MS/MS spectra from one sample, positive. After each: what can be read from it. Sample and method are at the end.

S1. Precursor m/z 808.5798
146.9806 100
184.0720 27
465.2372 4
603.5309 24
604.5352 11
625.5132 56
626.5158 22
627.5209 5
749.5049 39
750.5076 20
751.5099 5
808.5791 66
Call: Ion C44H84NNaO8P+, likely [M+Na]+ of C44H84NO8P; structure open. Estimated probability 0.70. It comes off at 10.2 min.
Assigned peaks: 146.9806 = C2H5NaO4P+ | 465.2372 = C23H39NaO6P+ | 749.5049 = C41H75NaO8P+ loss of C3H9N | 808.5791 = C44H84NNaO8P+ (precursor)

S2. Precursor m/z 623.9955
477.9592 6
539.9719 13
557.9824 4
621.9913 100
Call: Reads as inorganic or metal-containing ion. Estimated probability 0.80. It comes off at 10.4 min.

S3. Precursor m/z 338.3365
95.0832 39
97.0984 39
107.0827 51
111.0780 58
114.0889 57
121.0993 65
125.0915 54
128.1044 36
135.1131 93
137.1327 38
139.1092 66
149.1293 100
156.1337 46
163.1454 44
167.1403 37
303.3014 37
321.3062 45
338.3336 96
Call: Small ions: 137.1327 C10H17+. It comes off at 10.6 min.

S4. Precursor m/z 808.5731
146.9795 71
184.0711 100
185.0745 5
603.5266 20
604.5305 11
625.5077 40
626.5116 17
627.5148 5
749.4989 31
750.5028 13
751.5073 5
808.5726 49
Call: Best ion formula, uncertain: C44H84NNaO8P+. A better scan would help confirm this. Estimated probability 0.62. It comes off at 10.7 min.

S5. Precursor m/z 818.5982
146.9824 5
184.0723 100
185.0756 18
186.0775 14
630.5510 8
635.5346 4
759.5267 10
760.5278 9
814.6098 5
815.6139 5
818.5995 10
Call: A weak lead: PC O-40:7, C48H84NO7P, [M+H]+. Estimated probability 0.58. It comes off at 11.4 min.
Assigned peaks: 146.9824 = C4H4O4P+ | 630.5510 = C37H77NO4P+ | 759.5267 = C45H76O7P+ loss of C3H9N | 760.5278 = C44H75NO7P+ loss of C4H10 | 818.5995 = C48H85NO7P+ (precursor)

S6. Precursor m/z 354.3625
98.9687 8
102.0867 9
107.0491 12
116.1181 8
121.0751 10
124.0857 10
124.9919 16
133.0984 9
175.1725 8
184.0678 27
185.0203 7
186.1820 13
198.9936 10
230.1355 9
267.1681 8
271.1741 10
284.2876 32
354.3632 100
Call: Small ions: 121.0751 C7H9N2+, 116.1181 C5H14N3+. It comes off at 11.4 min.

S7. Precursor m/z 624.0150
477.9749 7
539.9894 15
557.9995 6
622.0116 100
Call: Reads as inorganic or metal-containing ion. Estimated probability 0.80. It comes off at 11.4 min.

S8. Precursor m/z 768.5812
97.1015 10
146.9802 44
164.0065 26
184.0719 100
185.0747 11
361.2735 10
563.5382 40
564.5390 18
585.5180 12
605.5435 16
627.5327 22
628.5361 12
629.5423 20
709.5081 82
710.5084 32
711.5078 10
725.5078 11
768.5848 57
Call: Losses from the precursor: C3H9N to 709.5081. Small ions: 97.1015 C7H13+. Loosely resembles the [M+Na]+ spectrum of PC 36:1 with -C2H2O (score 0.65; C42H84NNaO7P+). It comes off at 11.5 min.

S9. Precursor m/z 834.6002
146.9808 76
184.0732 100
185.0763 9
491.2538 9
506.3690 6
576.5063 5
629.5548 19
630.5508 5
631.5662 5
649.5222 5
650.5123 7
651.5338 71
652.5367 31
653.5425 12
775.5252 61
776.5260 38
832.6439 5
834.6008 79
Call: A weak lead: PC 40:6, C48H84NO8P, [M+H]+. A better scan would help confirm this. Estimated probability 0.66. It comes off at 11.5 min.
Assigned peaks: 491.2538 = C27H40O6P+ | 630.5508 = C37H77NO4P+ | 631.5662 = C41H75O4+ | 775.5252 = C45H76O8P+ loss of C3H9N | 834.6008 = C48H85NO8P+ (precursor)

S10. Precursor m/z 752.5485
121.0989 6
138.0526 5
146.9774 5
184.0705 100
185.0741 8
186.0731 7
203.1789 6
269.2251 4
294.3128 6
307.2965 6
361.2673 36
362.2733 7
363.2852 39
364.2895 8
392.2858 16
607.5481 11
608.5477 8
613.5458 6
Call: Best ion formula, uncertain: C41H80NNaO7P+. This ion alone may not settle the call. Estimated probability 0.59. It comes off at 11.6 min.
Assigned peaks: 138.0526 = C5H9NNaO2+ | 203.1789 = C15H23+ | 269.2251 = C20H29+ | 294.3128 = C20H40N+ | 361.2673 = C21H38NaO3+

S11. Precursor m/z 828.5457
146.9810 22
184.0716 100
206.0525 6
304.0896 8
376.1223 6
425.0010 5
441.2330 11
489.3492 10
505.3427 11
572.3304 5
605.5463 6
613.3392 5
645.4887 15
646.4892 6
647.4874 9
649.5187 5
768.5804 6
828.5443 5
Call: Best ion formula, uncertain: C46H80NNaO8P+. A better scan would help confirm this. Estimated probability 0.83. It comes off at 11.7 min.
Assigned peaks: 146.9810 = C2H5NaO4P+ | 206.0525 = C5H14NNaO4P+ | 304.0896 = C10H20NNaO6P+ | 645.4887 = C43H65O4+ | 828.5443 = C46H80NNaO8P+ (precursor)

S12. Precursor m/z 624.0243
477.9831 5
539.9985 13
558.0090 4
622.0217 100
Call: Reads as inorganic or metal-containing ion. A better scan would help confirm this. Estimated probability 0.66. It comes off at 11.7 min.

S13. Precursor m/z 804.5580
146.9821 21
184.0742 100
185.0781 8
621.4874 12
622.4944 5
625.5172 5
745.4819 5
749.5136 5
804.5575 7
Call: Likely the lipid PC 38:7 (C46H78NO8P, [M+H]+). A better scan would help confirm this. Estimated probability 0.81. It comes off at 11.8 min.
Assigned peaks: 146.9821 = C4H4O4P+ | 745.4819 = C43H70O8P+ loss of C3H9N | 749.5136 = C43H74O8P+ loss of C3H5N | 804.5575 = C46H79NO8P+ (precursor)

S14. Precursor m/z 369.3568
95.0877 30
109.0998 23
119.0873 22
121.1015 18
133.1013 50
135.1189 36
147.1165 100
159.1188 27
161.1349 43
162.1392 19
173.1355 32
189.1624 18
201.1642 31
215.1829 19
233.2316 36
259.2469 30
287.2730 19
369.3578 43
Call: Small ions: 147.1165 C11H15+, 133.1013 C10H13+, 121.1015 C9H13+. It comes off at 12.1 min.

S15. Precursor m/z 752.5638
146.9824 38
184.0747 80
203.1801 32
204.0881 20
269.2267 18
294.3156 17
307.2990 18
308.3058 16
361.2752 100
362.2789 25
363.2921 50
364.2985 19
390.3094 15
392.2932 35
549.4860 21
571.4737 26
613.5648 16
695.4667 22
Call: Best ion formula, uncertain: C43H79NO7P+. Class: Glycerophospholipids. A better scan would help confirm this. Estimated probability 0.86. It comes off at 12.2 min.
Assigned peaks: 146.9824 = C4H4O4P+ | 269.2267 = C20H29+ | 294.3156 = C20H40N+ | 307.2990 = C21H39O+ | 390.3094 = C21H45NO3P+ | 549.4860 = C35H65O4+

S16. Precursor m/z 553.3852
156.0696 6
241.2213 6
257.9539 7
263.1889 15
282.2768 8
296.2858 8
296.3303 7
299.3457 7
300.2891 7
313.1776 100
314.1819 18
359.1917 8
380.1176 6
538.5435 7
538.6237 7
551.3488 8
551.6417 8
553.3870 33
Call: Best ion formula, uncertain: C30H58NaO5S+. A better scan would help confirm this. Estimated probability 0.69. It comes off at 12.3 min.
Assigned peaks: 313.1776 = C15H30NaO3S+ | 553.3870 = C30H58NaO5S+ (precursor)
Candidates for C30H58O5S [M+Na]+, with the chance of each: 24% Didodecyl 3,3'-sulphinylbispropionate, CCCCCCCCCCCCOC(=O)CC[S+]([O-])CCC(=O)OCCCCCCCCCCCC | 76% other

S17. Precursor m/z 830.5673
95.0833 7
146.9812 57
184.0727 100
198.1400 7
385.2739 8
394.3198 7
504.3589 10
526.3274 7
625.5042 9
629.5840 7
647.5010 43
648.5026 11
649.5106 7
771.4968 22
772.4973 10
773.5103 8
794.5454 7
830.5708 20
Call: Best ion formula, uncertain: C48H81NO8P+. Class: Glycerophospholipids. Estimated probability 0.74. It comes off at 12.4 min.
Assigned peaks: 504.3589 = C30H51NO3P+ | 526.3274 = C28H49NO6P+ | 629.5840 = C42H77O3+ | 771.4968 = C45H72O8P+ loss of C3H9N | 773.5103 = C45H74O8P+ loss of C3H7N | 794.5454 = C48H77NO6P+ loss of 2 H2O | 830.5708 = C48H81NO8P+ (precursor)

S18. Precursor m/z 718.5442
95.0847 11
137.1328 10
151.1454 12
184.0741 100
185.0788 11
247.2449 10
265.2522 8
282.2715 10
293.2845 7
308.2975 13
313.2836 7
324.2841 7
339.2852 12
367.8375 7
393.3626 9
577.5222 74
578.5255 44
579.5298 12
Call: Losses from the precursor: C2H8NO4P to 577.5222. Small ions: 137.1328 C10H17+, 95.0847 C7H11+. It comes off at 12.6 min.

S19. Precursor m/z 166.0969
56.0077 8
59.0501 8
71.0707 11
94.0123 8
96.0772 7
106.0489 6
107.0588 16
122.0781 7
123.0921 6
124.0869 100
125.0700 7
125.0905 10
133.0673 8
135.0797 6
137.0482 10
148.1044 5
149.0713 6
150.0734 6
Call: Ion C8H12N3O+, likely [M+H]+ of C8H11N3O; structure open. Estimated probability 0.76. It comes off at 16.2 min.
Assigned peaks: 59.0501 = C3H7O+ | 107.0588 = C6H7N2+ loss of C2H5NO | 123.0921 = C7H11N2+ loss of HNCO | 124.0869 = C6H10N3+ loss of C2H2O | 125.0700 = C6H9N2O+ loss of C2H3N | 149.0713 = C8H9N2O+ loss of NH3
Candidates for C8H11N3O [M+H]+, with the chance of each: 5% CC(=O)Nc1nc(N)ccc1C (in silico) | 5% CC(=O)Nc1ccc(C)c(N)n1 (in silico) | 3% CC(=O)Nc1cc(C)cc(N)n1 (in silico) | 87% other

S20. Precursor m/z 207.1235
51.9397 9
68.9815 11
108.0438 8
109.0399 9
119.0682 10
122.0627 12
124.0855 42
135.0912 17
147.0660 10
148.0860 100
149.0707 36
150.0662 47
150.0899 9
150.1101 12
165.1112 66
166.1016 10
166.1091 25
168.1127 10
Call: Ion C10H15N4O+, likely [M+H]+ of C10H14N4O; structure open. A better scan would help confirm this. Estimated probability 0.71. It comes off at 16.2 min.
Assigned peaks: 108.0438 = C6H6NO+ loss of C4H9N3 | 109.0399 = C5H5N2O+ loss of C5H10N2 | 124.0855 = C6H10N3+ loss of C4H5NO | 135.0912 = C8H11N2+ loss of C2H4N2O | 147.0660 = C7H7N4+ loss of C3H8O | 148.0860 = C8H10N3+ loss of C2H5NO | 149.0707 = C8H9N2O+ loss of C2H6N2 | 150.0662 = C7H8N3O+ loss of C3H7N | 165.1112 = C8H13N4+ loss of C2H2O | 168.1127 = C8H14N3O+ loss of C2HN

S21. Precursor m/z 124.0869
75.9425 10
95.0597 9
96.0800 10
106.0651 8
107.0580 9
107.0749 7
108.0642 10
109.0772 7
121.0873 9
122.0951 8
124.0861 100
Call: Ion C6H10N3+, likely [M+H]+ of C6H9N3; structure open. It comes off at 16.3 min.

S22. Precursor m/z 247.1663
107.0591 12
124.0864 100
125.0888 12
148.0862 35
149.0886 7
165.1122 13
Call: Best ion formula, uncertain: C12H19N6+. Estimated probability 0.74. It comes off at 16.3 min.
Assigned peaks: 107.0591 = C6H7N2+ | 124.0864 = C6H10N3+ | 148.0862 = C8H10N3+ loss of C4H9N3 | 165.1122 = C8H13N4+ loss of C4H6N2

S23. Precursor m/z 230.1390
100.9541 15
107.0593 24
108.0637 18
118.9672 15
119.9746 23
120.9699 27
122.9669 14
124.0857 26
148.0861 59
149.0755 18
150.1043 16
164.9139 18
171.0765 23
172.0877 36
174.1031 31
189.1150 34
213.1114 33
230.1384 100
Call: The ion is C12H16N5+. A better scan would help confirm this. It comes off at 16.4 min.

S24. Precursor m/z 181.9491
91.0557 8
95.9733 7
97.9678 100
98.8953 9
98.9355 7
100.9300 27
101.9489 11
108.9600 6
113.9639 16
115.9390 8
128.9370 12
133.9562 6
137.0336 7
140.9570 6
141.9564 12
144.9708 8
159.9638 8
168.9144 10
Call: Reads as inorganic or metal-containing ion. A better scan would help confirm this. Estimated probability 0.75. It comes off at 16.7 min.

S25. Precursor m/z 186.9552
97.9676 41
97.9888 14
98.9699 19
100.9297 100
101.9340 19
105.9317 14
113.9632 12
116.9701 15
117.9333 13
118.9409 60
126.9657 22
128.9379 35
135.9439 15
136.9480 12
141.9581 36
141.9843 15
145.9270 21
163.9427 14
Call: Reads as inorganic or metal-containing ion. A better scan would help confirm this. Estimated probability 0.76. It comes off at 16.8 min.

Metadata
Source: Homo sapiens
MS platform: maXis
Material: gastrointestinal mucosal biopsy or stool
Method: organic extract, maXis
Study: Human dataset
Tags: Human, Gastrointestinal tract
Accession: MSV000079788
